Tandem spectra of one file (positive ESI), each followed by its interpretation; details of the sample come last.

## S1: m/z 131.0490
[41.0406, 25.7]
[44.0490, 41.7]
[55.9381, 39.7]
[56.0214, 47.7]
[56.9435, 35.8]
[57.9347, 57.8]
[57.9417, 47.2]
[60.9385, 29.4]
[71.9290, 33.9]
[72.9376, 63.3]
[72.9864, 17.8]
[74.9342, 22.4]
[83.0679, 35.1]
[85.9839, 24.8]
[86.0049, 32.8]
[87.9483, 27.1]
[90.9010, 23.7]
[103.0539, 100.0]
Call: Best ion formula, uncertain: C9H7O+. Some main peaks are unassigned, so the spectrum may be mixed.

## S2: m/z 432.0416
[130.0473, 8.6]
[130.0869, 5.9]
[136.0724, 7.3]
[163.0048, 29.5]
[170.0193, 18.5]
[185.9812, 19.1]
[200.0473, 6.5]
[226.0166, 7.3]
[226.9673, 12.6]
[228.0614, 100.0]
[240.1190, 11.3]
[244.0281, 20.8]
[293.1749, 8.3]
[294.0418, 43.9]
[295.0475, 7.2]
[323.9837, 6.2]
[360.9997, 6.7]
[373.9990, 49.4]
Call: Fragments with one fitting formula: 130.0869 C6H12NO2+. Candidate ion formulas, none certain: C14H19NNaO9S2+ (90% of fragment height).

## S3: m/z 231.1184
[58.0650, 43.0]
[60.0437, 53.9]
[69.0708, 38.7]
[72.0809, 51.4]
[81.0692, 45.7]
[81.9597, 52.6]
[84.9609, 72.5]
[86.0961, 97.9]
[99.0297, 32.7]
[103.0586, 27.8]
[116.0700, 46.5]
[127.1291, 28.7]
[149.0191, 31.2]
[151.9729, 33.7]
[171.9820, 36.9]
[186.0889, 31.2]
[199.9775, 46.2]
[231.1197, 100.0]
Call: Fragments with one fitting formula: 69.0708 C5H9+.

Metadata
Sample origin: Homo sapiens
Mass spectrometer: 6545 Q-TOF LC/MS
Dataset: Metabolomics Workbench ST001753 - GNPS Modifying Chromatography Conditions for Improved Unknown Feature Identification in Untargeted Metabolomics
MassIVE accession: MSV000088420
